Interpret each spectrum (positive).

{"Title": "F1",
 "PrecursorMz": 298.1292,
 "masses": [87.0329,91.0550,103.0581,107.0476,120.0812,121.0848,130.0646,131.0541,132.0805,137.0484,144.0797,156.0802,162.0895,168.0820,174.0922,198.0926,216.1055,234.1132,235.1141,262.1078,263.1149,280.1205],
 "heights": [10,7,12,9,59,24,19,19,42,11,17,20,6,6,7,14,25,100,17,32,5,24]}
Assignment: Tentative composition C14H20NO6+. This spectrum alone may not be enough to confirm it. It comes off at 35 s.
Ranked candidates for C14H19NO6 [M+H]+: 12% O=C(O)C(Cc1ccccc1)NCC1(O)OCC(O)C1O; 5% O=C(O)C(Cc1ccccc1)NCC(=O)C(O)C(O)CO; 83% not listed
Annotated peaks: 91.0550: C7H7+; 120.0812: C8H10N+ (C6H10O6 lost); 132.0805: C9H10N+ (C5H10O6 lost); 137.0484: C7H7NO2+•; 168.0820: C12H10N+ (C2H10O6 lost); 174.0922: C11H12NO+ (C3H8O5 lost); 198.0926: C13H12NO+ (CH8O5 lost); 234.1132: C13H16NO3+ (CH2O2 + H2O lost); 262.1078: C14H16NO4+ (2 H2O lost)

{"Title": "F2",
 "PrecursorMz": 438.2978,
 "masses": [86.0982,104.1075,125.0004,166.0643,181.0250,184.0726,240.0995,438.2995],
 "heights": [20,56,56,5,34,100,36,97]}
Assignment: Likely formula C21H44NO6P ([M+H]+, ion C21H45NO6P+). It comes off at 371 s.

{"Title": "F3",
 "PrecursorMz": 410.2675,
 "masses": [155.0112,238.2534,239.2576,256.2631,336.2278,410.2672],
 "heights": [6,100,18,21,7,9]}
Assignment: Formula candidates: C19H41NO6P+ (48% of fragment height). It comes off at 389 s.

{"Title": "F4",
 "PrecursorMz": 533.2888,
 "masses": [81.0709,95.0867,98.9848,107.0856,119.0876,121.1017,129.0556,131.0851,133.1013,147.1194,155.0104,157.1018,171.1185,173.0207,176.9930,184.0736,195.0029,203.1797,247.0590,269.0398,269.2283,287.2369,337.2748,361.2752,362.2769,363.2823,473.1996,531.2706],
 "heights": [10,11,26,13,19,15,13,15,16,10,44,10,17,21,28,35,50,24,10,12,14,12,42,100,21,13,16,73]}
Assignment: Small ions: 157.1018 C12H13+, 133.1013 C10H13+, 129.0556 C6H9O3+, 121.1017 C9H13+, 107.0856 C8H11+. It comes off at 415 s.

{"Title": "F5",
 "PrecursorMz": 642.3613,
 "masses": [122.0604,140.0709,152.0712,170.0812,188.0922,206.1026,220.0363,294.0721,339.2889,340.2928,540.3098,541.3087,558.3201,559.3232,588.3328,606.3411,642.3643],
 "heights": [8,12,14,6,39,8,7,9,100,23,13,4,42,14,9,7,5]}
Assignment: Tentative composition C29H57NO12P+. Another ion of the same compound would help confirm this. It comes off at 423 s.

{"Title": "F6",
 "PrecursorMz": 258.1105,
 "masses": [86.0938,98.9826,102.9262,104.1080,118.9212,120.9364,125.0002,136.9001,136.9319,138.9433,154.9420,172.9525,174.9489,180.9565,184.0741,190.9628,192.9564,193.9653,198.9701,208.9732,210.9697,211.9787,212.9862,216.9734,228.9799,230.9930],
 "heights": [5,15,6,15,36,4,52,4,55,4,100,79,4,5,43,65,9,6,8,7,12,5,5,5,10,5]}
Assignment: Tentative composition C8H21NO6P+. Some main peaks are unassigned, so the spectrum may be mixed. It comes off at 428 s.

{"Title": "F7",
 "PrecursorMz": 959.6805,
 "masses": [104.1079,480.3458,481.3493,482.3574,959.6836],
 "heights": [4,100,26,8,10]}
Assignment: Tentative composition C48H101N2O12P2+. It comes off at 432 s.
Annotated peaks: 104.1079: C5H14NO+; 480.3458: C24H51NO6P+; 959.6836: C48H101N2O12P2+ (precursor)

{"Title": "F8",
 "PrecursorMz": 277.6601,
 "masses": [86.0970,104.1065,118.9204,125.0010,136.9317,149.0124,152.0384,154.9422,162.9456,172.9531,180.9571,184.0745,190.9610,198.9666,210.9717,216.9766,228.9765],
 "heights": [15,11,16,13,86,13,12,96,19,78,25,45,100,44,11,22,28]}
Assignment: Reads as inorganic or metal-containing ion. It comes off at 433 s.

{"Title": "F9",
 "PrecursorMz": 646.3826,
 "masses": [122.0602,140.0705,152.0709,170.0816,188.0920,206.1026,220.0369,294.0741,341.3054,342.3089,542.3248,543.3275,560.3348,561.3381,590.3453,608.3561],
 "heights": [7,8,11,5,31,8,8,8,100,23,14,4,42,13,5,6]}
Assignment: Small ions: 152.0709 C8H10NO2+, 122.0602 C7H8NO+. It comes off at 445 s.

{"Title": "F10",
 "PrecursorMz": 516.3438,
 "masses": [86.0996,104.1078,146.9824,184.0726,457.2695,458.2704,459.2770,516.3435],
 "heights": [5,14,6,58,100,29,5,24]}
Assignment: Likely the lipid LPC O-17:1 (C25H52NO6P, [M+Na]+). Another ion of the same compound would help confirm this. It comes off at 448 s.
Annotated peaks: 104.1078: C5H14NO+; 146.9824: C2H5NaO4P+; 457.2695: C22H43NaO6P+ (C3H9N lost); 516.3435: C25H52NNaO6P+ (precursor)

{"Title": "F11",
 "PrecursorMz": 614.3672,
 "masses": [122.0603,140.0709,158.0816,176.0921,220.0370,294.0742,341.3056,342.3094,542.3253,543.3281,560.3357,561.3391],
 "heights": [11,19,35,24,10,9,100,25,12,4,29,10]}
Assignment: Small ions: 158.0816 C7H12NO3+, 140.0709 C7H10NO2+, 122.0603 C7H8NO+. It comes off at 449 s.

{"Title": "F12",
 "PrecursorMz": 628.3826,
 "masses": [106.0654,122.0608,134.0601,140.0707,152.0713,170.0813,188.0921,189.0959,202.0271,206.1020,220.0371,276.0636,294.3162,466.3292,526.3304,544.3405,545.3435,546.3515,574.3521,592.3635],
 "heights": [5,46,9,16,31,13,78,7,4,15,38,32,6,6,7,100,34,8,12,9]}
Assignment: Losses from the precursor: 3 H2O to 574.3521. Small ions: 152.0713 C8H10NO2+, 122.0608 C7H8NO+. It comes off at 454 s.

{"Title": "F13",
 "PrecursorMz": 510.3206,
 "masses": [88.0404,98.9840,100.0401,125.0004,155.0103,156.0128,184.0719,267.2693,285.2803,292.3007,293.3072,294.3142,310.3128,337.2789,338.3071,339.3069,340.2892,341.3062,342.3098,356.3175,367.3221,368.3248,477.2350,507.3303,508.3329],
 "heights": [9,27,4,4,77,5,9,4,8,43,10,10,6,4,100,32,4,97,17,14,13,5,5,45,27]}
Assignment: Likely formula C24H48NO8P ([M+H]+, ion C24H49NO8P+). Class: Glycerophospholipids. It comes off at 461 s.
Ranked candidates for C24H48NO8P [M+H]+: 48% CCCCCCCCC=CCCCCCCCCNC(COP(=O)(O)OCC(O)CO)C(=O)O; 52% not listed
Annotated peaks: 88.0404: C3H6NO2+; 98.9840: H4O4P+; 100.0401: C4H6NO2+; 125.0004: C2H6O4P+; 155.0103: C3H8O5P+; 267.2693: C18H35O+; 285.2803: C18H37O2+; 292.3007: C20H38N+; 310.3128: C20H40NO+; 338.3071: C21H40NO2+ (C3H9O6P lost); 341.3062: C21H41O3+ (C3H8NO5P lost); 356.3175: C21H42NO3+ (C3H7O5P lost); 367.3221: C23H43O3+ (CH6NO5P lost)

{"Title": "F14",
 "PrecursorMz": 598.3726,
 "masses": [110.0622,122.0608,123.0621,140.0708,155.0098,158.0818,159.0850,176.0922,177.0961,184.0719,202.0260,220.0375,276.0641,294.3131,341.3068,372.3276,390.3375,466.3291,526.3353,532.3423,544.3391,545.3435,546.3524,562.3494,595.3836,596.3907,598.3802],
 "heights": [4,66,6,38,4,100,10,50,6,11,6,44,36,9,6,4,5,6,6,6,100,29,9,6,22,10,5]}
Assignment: Small ions: 158.0818 C7H12NO3+, 140.0708 C7H10NO2+, 122.0608 C7H8NO+. It comes off at 461 s.

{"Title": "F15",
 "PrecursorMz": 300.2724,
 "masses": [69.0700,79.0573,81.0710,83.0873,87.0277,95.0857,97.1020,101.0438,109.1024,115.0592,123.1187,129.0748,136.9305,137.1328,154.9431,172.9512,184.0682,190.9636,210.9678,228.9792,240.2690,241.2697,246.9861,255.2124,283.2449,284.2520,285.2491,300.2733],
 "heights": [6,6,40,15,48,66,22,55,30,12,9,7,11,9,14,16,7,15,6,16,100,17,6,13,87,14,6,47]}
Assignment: Small ions: 97.1020 C7H13+, 95.0857 C7H11+, 69.0700 C5H9+. It comes off at 462 s.

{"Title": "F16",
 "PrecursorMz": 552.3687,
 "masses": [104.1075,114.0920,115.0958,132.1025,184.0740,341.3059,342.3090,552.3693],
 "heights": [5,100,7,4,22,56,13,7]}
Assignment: [M+H]+ of C27H54NO8P; a weak lead is CCCCCCCCCCCCCCCCCC(=O)OCC(O)COP(=O)(O)OCCNC(=O)CCC or something close to it. Class: Glycerophospholipids. It comes off at 471 s.
Ranked candidates for C27H54NO8P [M+H]+: 64% CCCCCCCCCCCCCCCCCC(=O)OCC(O)COP(=O)(O)OCCNC(=O)CCC; 36% not listed
Annotated peaks: 104.1075: C5H14NO+; 114.0920: C6H12NO+; 132.1025: C6H14NO2+; 341.3059: C21H41O3+; 552.3693: C27H55NO8P+ (precursor)

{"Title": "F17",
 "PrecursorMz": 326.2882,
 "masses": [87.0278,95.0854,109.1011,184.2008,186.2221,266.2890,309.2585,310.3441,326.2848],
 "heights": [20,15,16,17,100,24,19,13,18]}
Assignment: Small ions: 109.1011 C8H13+. Formula candidates: C20H40NS+ (36% of fragment height). It comes off at 472 s.

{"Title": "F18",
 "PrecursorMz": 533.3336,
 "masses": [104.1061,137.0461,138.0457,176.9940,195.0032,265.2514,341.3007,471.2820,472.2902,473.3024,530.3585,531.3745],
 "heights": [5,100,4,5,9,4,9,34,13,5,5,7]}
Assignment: Tentative composition C28H45N4O6+. It comes off at 474 s.
Annotated peaks: 473.3024: C27H41N2O5+ (CH4N2O lost)

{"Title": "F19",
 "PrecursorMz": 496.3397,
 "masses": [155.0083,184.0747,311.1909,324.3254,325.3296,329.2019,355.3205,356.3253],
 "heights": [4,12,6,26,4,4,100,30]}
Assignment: Ion formula C24H51NO7P+; adduct and structure open. This scan alone may not settle the call. It comes off at 475 s.

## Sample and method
Source given for the study: food metagenome
Mass spectrometer: maXis
Sample metadata: method: dilution 5x; material: beef heart 7
Title: GFOP - subsets - Qemistree
Keywords: food, global foodomics
